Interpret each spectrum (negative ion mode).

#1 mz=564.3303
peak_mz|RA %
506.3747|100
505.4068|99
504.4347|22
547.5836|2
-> Best ion formula, uncertain: C27H51NO9P-. Another ion of the same compound would help confirm this. Some main peaks are unassigned, so the spectrum may be mixed. It comes off at 82.4 min. Energy setting: 35.

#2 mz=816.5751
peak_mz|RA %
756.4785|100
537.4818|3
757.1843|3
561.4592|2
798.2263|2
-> Ion formula C44H83NO10P-; adduct and structure open. Some main peaks are unassigned, so the spectrum may be mixed. It comes off at 82.8 min. Energy setting: 35.

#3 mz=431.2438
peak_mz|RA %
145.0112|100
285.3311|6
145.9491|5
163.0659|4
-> Ion formula C25H35O6-; adduct and structure open. This scan alone may not settle the call. Some main peaks are unassigned, so the spectrum may be mixed. It comes off at 82.9 min. Energy setting: 35.

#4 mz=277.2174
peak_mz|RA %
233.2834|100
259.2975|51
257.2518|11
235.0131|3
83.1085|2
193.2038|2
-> Best ion formula, uncertain: C18H29O2-. This scan alone may not settle the call. Some main peaks are unassigned, so the spectrum may be mixed. It comes off at 82.5 min. Energy setting: 35.

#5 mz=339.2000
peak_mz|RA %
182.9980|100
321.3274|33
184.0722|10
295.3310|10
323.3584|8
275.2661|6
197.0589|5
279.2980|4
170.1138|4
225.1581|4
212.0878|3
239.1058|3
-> Best ion formula, uncertain: C19H31O3S-. This scan alone may not settle the call. Some main peaks are unassigned, so the spectrum may be mixed. It comes off at 82.6 min. Energy setting: 35.

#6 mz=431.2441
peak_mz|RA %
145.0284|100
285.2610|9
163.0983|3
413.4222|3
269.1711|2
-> Best ion formula, uncertain: C25H35O6-. It comes off at 82.7 min. Energy setting: 35.

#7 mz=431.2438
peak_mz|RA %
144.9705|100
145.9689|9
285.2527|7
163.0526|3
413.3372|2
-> Best ion formula, uncertain: C25H35O6-. This scan alone may not settle the call. Some main peaks are unassigned, so the spectrum may be mixed. It comes off at 82.8 min. Energy setting: 35.

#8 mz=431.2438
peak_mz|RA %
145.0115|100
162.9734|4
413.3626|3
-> Best ion formula, uncertain: C25H35O6-. This scan alone may not settle the call. Some main peaks are unassigned, so the spectrum may be mixed. It comes off at 82.8 min. Energy setting: 35.

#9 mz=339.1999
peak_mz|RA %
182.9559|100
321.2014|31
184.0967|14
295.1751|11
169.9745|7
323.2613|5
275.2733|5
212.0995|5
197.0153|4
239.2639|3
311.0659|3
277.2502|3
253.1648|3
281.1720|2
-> Best ion formula, uncertain: C19H31O3S-. This scan alone may not settle the call. Some main peaks are unassigned, so the spectrum may be mixed. It comes off at 82.6 min. Energy setting: 35.

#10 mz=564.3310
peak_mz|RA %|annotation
504.3115|100|C25H47NO7P- (loss of C2H4O2)
270.1230|6|
269.1743|3|
-> Best ion formula, uncertain: C27H51NO9P-. It comes off at 82.8 min. Energy setting: 35.

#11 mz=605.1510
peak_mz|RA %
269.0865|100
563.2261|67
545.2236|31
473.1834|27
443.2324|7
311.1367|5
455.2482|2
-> Ion formula C28H29O15-; adduct and structure open. This scan alone may not settle the call. It comes off at 82.6 min. Energy setting: 35.

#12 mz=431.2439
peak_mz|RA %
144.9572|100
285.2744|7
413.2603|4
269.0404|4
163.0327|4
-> Ion formula C25H35O6-; adduct and structure open. This scan alone may not settle the call. Some main peaks are unassigned, so the spectrum may be mixed. It comes off at 82.7 min. Energy setting: 35.

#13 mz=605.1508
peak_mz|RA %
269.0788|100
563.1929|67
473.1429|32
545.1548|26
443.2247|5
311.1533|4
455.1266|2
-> Best ion formula, uncertain: C28H29O15-. This scan alone may not settle the call. Some main peaks are unassigned, so the spectrum may be mixed. It comes off at 82.7 min. Energy setting: 35.

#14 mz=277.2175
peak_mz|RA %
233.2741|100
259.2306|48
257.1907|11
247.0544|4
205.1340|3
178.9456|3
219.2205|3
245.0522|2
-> Best ion formula, uncertain: C18H29O2-. Some main peaks are unassigned, so the spectrum may be mixed. It comes off at 82.4 min. Energy setting: 35.

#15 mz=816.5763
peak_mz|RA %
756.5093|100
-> Best ion formula, uncertain: C44H83NO10P-. Some main peaks are unassigned, so the spectrum may be mixed. It comes off at 82.9 min. Energy setting: 35.

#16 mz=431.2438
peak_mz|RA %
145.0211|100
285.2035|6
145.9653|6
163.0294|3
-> Best ion formula, uncertain: C25H35O6-. This scan alone may not settle the call. Some main peaks are unassigned, so the spectrum may be mixed. It comes off at 82.8 min. Energy setting: 35.

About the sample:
Listed for the study as a whole: Petroselinum crispum, blank sample
MS platform: LTQ-FT (Thermo Fisher Scientific)
This injection: treatment: greenhouse grown, 34S labeled; cultivar: Paramount; organism: Petroselinum crispum; tissue: shoot
Dataset: LC-MS analysis of parsley
